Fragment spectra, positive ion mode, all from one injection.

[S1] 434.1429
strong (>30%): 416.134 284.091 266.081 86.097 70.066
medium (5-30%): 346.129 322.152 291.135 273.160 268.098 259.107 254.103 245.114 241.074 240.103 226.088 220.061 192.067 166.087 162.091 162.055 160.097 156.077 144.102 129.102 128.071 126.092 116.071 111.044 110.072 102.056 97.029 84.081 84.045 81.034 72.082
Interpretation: Precursor loses H2O to 416.134. By mass alone: 156.077 C6H10N3O2+, 128.071 C6H10NO2+, 126.092 C7H12NO+, 116.071 C5H10NO2+, 111.044 C6H7O2+, 110.072 C5H8N3+, 102.056 C4H8NO2+, 97.029 C5H5O2+, 86.097 C5H12N+, 84.081 C5H10N+, 84.045 C4H6NO+, 81.034 C5H5O+, 72.082 C4H10N+, 70.066 C4H8N+. Often a marker: 110.072 (histidine immonium), 86.097 (leucine or isoleucine immonium), 70.066 (proline immonium); isomers are possible. Ranked ion formulas (unconfirmed): C15H25N5O8P+ 0.39. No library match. Observed at 400 s.

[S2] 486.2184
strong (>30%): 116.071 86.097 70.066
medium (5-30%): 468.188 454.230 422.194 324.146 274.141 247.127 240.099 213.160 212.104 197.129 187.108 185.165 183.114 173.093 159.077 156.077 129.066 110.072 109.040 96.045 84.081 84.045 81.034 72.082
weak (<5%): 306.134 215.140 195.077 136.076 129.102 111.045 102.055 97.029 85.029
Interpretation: By mass alone: 173.093 C7H13N2O3+, 159.077 C6H11N2O3+, 156.077 C6H10N3O2+, 129.066 C5H9N2O2+, 116.071 C5H10NO2+, 110.072 C5H8N3+, 109.040 C5H5N2O+, 96.045 C5H6NO+, 86.097 C5H12N+, 84.081 C5H10N+, 84.045 C4H6NO+, 81.034 C5H5O+, 72.082 C4H10N+, 70.066 C4H8N+. Often a marker: 86.097 (leucine or isoleucine immonium), 70.066 (proline immonium); isomers are possible. No confident formula. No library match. Observed at 401 s.

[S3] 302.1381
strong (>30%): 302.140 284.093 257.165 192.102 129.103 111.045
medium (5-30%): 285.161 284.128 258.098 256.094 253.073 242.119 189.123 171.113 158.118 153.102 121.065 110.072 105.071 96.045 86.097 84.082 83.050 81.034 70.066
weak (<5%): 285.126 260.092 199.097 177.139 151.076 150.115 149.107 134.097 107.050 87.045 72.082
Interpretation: Ion formula probably C17H20NO4+. Confidence 0.82. Observed at 401 s.
Peak formulas, by exact mass: m/z 302.140 C17H20NO4+ (precursor); m/z 284.128 C17H18NO3+; m/z 260.092 C14H14NO4+; m/z 242.119 C15H16NO2+; m/z 199.097 C10H15O4+; m/z 192.102 C11H14NO2+; m/z 151.076 C9H11O2+; m/z 134.097 C9H12N+; m/z 121.065 C8H9O+; m/z 111.045 C6H7O2+; m/z 107.050 C7H7O+; m/z 105.071 C8H9+; m/z 96.045 C5H6NO+; m/z 87.045 C4H7O2+; m/z 86.097 C5H12N+; m/z 84.082 C5H10N+; m/z 83.050 C5H7O+; m/z 81.034 C5H5O+; m/z 72.082 C4H10N+; m/z 70.066 C4H8N+

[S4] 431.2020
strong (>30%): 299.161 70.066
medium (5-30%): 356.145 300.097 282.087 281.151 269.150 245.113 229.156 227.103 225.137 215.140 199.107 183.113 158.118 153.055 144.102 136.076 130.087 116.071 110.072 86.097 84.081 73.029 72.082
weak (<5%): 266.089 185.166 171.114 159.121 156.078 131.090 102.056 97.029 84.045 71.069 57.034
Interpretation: Precursor loses C5H8O4 to 299.161. By mass alone: 158.118 C8H16NO2+, 144.102 C7H14NO2+, 136.076 C8H10NO+, 130.087 C6H12NO2+, 116.071 C5H10NO2+, 110.072 C5H8N3+, 86.097 C5H12N+, 84.081 C5H10N+, 73.029 C3H5O2+, 72.082 C4H10N+, 70.066 C4H8N+. Often a marker: 110.072 (histidine immonium), 86.097 (leucine or isoleucine immonium), 70.066 (proline immonium); isomers are possible. No confident formula. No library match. Observed at 401 s.

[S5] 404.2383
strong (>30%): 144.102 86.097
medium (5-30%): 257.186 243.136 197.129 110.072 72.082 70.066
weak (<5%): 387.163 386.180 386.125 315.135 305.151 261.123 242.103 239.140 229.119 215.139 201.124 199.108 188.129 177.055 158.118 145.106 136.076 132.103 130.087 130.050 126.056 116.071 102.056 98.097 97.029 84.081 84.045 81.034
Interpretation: Ion formula probably C18H34N3O7+. Another ion of the same compound would help confirm this. Confidence 0.73. Observed at 400 s.
Peak formulas, by exact mass: m/z 257.186 C13H25N2O3+; m/z 239.140 C12H19N2O3+; m/z 215.139 C10H19N2O3+; m/z 197.129 C10H17N2O2+; m/z 144.102 C7H14NO2+; m/z 116.071 C5H10NO2+; m/z 110.072 C5H8N3+; m/z 98.097 C6H12N+; m/z 97.029 C5H5O2+; m/z 86.097 C5H12N+; m/z 84.081 C5H10N+; m/z 84.045 C4H6NO+; m/z 81.034 C5H5O+; m/z 72.082 C4H10N+; m/z 70.066 C4H8N+

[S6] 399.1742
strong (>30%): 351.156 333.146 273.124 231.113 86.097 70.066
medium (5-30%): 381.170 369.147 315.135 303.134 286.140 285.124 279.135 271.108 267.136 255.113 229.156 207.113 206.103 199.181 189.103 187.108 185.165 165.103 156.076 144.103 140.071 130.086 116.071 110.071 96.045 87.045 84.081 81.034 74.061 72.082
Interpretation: By mass alone: 165.103 C9H13N2O+, 144.103 C7H14NO2+, 140.071 C7H10NO2+, 116.071 C5H10NO2+, 110.071 C5H8N3+, 96.045 C5H6NO+, 87.045 C4H7O2+, 86.097 C5H12N+, 84.081 C5H10N+, 81.034 C5H5O+, 74.061 C3H8NO+, 72.082 C4H10N+, 70.066 C4H8N+. Often a marker: 86.097 (leucine or isoleucine immonium), 70.066 (proline immonium); isomers are possible. No confident formula. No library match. Observed at 401 s.

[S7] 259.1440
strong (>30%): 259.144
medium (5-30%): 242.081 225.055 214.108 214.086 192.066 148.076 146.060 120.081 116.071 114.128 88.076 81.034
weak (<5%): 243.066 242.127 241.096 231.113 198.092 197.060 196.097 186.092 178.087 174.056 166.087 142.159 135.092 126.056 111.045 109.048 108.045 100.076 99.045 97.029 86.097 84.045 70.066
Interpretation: Precursor loses C2H4 to 231.113, C2H7N to 214.086. By mass alone: 135.092 C8H11N2+, 126.056 C6H8NO2+, 120.081 C8H10N+, 116.071 C5H10NO2+, 114.128 C7H16N+, 111.045 C6H7O2+, 108.045 C6H6NO+, 100.076 C5H10NO+, 99.045 C5H7O2+, 97.029 C5H5O2+, 88.076 C4H10NO+, 86.097 C5H12N+, 84.045 C4H6NO+, 81.034 C5H5O+, 70.066 C4H8N+. Often a marker: 120.081 (phenylalanine immonium), 86.097 (leucine or isoleucine immonium), 84.045 (glutamate or glutamine fragment); isomers are possible. No confident formula. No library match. Observed at 401 s.

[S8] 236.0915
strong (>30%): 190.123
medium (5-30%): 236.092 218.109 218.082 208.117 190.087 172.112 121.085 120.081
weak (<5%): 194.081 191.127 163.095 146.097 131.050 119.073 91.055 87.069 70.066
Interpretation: Ion formula probably C12H14NO4+. Much of the strong signal is not assigned to this ion. Observed at 401 s.

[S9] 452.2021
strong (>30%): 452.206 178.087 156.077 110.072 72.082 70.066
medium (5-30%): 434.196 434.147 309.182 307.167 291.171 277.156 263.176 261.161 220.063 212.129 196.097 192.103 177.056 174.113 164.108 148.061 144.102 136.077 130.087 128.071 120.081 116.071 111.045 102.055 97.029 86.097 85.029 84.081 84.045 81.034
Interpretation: Ion formula probably C19H31N3NaO8+. Another ion of the same compound would help confirm this. Confidence 0.65. Observed at 401 s.
Peak formulas, by exact mass: m/z 452.206 C19H31N3NaO8+ (precursor); m/z 309.182 C16H25N2O4+; m/z 307.167 C16H23N2O4+; m/z 291.171 C16H23N2O3+; m/z 277.156 C15H21N2O3+; m/z 263.176 C15H23N2O2+; m/z 261.161 C15H21N2O2+; m/z 212.129 C11H18NO3+; m/z 196.097 C10H14NO3+; m/z 192.103 C11H14NO2+; m/z 178.087 C10H12NO2+; m/z 177.056 C10H9O3+; m/z 174.113 C8H16NO3+; m/z 164.108 C10H14NO+; m/z 156.077 C6H10N3O2+; m/z 148.061 C5H10NO4+; m/z 144.102 C7H14NO2+; m/z 136.077 C8H10NO+; m/z 130.087 C6H12NO2+; m/z 128.071 C6H10NO2+; m/z 120.081 C8H10N+; m/z 116.071 C5H10NO2+; m/z 111.045 C6H7O2+; m/z 110.072 C5H8N3+; m/z 102.055 C4H8NO2+; m/z 97.029 C5H5O2+; m/z 86.097 C5H12N+; m/z 85.029 C4H5O2+; m/z 84.081 C5H10N+; m/z 84.045 C4H6NO+; m/z 81.034 C5H5O+; m/z 72.082 C4H10N+; m/z 70.066 C4H8N+

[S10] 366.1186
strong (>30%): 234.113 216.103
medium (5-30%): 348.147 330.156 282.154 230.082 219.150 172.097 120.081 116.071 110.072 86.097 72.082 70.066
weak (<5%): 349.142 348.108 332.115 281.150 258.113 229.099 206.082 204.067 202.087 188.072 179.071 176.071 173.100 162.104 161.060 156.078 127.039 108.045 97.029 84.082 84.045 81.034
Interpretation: Ion formula probably C17H20NO8+. Another ion of the same compound would help confirm this. Confidence 0.60. Observed at 401 s.
Peak formulas, by exact mass: m/z 234.113 C13H16NO3+; m/z 230.082 C13H12NO3+; m/z 216.103 C13H14NO2+; m/z 179.071 C10H11O3+; m/z 172.097 C8H14NO3+; m/z 120.081 C8H10N+; m/z 116.071 C5H10NO2+; m/z 86.097 C5H12N+; m/z 72.082 C4H10N+; m/z 70.066 C4H8N+

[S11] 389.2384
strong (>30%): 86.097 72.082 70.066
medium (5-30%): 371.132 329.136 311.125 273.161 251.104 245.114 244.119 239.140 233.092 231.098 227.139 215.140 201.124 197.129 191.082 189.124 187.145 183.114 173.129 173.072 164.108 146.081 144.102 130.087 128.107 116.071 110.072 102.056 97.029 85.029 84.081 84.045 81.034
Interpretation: Ion formula probably C17H33N4O6+. Confidence 0.53. Observed at 400 s.
Peak formulas, by exact mass: m/z 273.161 C16H21N2O2+; m/z 245.114 C10H17N2O5+; m/z 244.119 C11H18NO5+; m/z 239.140 C12H19N2O3+; m/z 231.098 C9H15N2O5+; m/z 227.139 C11H19N2O3+; m/z 215.140 C10H19N2O3+; m/z 201.124 C9H17N2O3+; m/z 197.129 C10H17N2O2+; m/z 191.082 C10H11N2O2+; m/z 189.124 C8H17N2O3+; m/z 187.145 C9H19N2O2+; m/z 183.114 C9H15N2O2+; m/z 173.129 C8H17N2O2+; m/z 173.072 C10H9N2O+; m/z 164.108 C10H14NO+; m/z 146.081 C6H12NO3+; m/z 144.102 C7H14NO2+; m/z 130.087 C6H12NO2+; m/z 128.107 C7H14NO+; m/z 116.071 C5H10NO2+; m/z 110.072 C5H8N3+; m/z 102.056 C4H8NO2+; m/z 97.029 C5H5O2+; m/z 86.097 C5H12N+; m/z 85.029 C4H5O2+; m/z 84.081 C5H10N+; m/z 84.045 C4H6NO+; m/z 81.034 C5H5O+; m/z 72.082 C4H10N+; m/z 70.066 C4H8N+

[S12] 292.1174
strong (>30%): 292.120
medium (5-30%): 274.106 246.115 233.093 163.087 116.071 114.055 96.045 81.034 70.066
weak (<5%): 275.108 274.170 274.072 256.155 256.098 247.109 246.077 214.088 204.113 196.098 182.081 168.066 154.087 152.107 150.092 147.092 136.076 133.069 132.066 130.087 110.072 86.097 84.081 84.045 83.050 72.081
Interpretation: The ion is C15H18NO5+. A better scan would help confirm this. Confidence 0.90. Observed at 401 s.
Peak formulas, by exact mass: m/z 292.120 C15H18NO5+ (precursor); m/z 256.098 C15H14NO3+; m/z 246.115 C14H16NO3+; m/z 246.077 C13H12NO4+; m/z 214.088 C13H12NO2+; m/z 196.098 C10H14NO3+; m/z 182.081 C9H12NO3+; m/z 168.066 C8H10NO3+; m/z 154.087 C8H12NO2+; m/z 152.107 C9H14NO+; m/z 150.092 C9H12NO+; m/z 136.076 C8H10NO+; m/z 132.066 C5H10NO3+; m/z 130.087 C6H12NO2+; m/z 116.071 C5H10NO2+; m/z 114.055 C5H8NO2+; m/z 96.045 C5H6NO+; m/z 86.097 C5H12N+; m/z 84.081 C5H10N+; m/z 84.045 C4H6NO+; m/z 83.050 C5H7O+; m/z 81.034 C5H5O+; m/z 72.081 C4H10N+; m/z 70.066 C4H8N+

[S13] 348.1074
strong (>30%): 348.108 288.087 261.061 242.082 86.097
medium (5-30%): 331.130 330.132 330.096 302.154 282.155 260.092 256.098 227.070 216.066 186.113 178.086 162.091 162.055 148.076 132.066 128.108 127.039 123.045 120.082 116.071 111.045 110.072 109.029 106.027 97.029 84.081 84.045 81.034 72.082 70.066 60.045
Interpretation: Ion formula probably C17H18NO7+. Confidence 0.73. Observed at 401 s.
Peak formulas, by exact mass: m/z 348.108 C17H18NO7+ (precursor); m/z 288.087 C15H14NO5+; m/z 260.092 C14H14NO4+; m/z 256.098 C15H14NO3+; m/z 242.082 C14H12NO3+; m/z 216.066 C12H10NO3+; m/z 178.086 C10H12NO2+; m/z 162.055 C9H8NO2+; m/z 148.076 C9H10NO+; m/z 132.066 C5H10NO3+; m/z 127.039 C6H7O3+; m/z 123.045 C7H7O2+; m/z 120.082 C8H10N+; m/z 116.071 C5H10NO2+; m/z 111.045 C6H7O2+; m/z 109.029 C6H5O2+; m/z 97.029 C5H5O2+; m/z 86.097 C5H12N+; m/z 84.081 C5H10N+; m/z 84.045 C4H6NO+; m/z 81.034 C5H5O+; m/z 72.082 C4H10N+; m/z 70.066 C4H8N+; m/z 60.045 C2H6NO+

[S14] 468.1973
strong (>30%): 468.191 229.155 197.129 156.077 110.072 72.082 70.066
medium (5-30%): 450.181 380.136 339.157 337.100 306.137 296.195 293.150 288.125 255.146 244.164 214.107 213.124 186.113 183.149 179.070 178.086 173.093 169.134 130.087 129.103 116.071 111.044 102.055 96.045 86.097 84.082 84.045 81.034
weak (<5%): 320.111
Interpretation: By mass alone: 173.093 C7H13N2O3+, 169.134 C9H17N2O+, 156.077 C6H10N3O2+, 130.087 C6H12NO2+, 129.103 C6H13N2O+, 116.071 C5H10NO2+, 110.072 C5H8N3+, 102.055 C4H8NO2+, 96.045 C5H6NO+, 86.097 C5H12N+, 84.082 C5H10N+, 84.045 C4H6NO+, 81.034 C5H5O+, 72.082 C4H10N+, 70.066 C4H8N+. Often a marker: 110.072 (histidine immonium), 86.097 (leucine or isoleucine immonium), 70.066 (proline immonium); isomers are possible. Ranked ion formulas (unconfirmed): C21H30N3O9+ 0.36. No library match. Observed at 401 s.

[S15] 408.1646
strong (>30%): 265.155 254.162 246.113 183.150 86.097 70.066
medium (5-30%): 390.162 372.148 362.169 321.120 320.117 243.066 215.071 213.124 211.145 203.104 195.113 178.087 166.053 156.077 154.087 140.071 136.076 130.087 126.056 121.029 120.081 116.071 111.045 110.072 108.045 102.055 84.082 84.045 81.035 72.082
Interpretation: Precursor loses C6H10O5 to 246.113. By mass alone: 156.077 C6H10N3O2+, 154.087 C8H12NO2+, 140.071 C7H10NO2+, 136.076 C8H10NO+, 130.087 C6H12NO2+, 126.056 C6H8NO2+, 120.081 C8H10N+, 116.071 C5H10NO2+, 111.045 C6H7O2+, 110.072 C5H8N3+, 108.045 C6H6NO+, 102.055 C4H8NO2+, 86.097 C5H12N+, 84.082 C5H10N+, 84.045 C4H6NO+, 81.035 C5H5O+, 72.082 C4H10N+, 70.066 C4H8N+. Often a marker: 110.072 (histidine immonium), 86.097 (leucine or isoleucine immonium), 70.066 (proline immonium); isomers are possible. No confident formula. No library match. Observed at 401 s.

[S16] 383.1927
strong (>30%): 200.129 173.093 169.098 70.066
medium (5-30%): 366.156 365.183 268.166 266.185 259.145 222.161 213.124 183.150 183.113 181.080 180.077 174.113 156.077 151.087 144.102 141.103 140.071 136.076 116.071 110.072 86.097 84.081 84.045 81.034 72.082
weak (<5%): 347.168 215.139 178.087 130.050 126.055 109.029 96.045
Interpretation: Precursor loses H2O to 365.183. By mass alone: 174.113 C8H16NO3+, 173.093 C7H13N2O3+, 156.077 C6H10N3O2+, 151.087 C8H11N2O+, 144.102 C7H14NO2+, 141.103 C7H13N2O+, 136.076 C8H10NO+, 116.071 C5H10NO2+, 110.072 C5H8N3+, 86.097 C5H12N+, 84.081 C5H10N+, 84.045 C4H6NO+, 81.034 C5H5O+, 72.082 C4H10N+, 70.066 C4H8N+. Often a marker: 86.097 (leucine or isoleucine immonium), 70.066 (proline immonium); isomers are possible. Ranked ion formulas (unconfirmed): C17H27N4O6+ 0.42. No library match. Observed at 401 s.

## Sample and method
Source given for the study: cereal vinegar sediment (food)
MS platform: Q Exactive HF-X
Preparation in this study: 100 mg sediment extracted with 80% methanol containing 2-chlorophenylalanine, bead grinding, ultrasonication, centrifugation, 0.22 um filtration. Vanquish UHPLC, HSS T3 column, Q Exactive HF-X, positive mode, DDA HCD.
This injection: extract: 80% methanol; material: cereal vinegar sediment; method: positive mode, HSS T3, Q Exactive HF-X
Data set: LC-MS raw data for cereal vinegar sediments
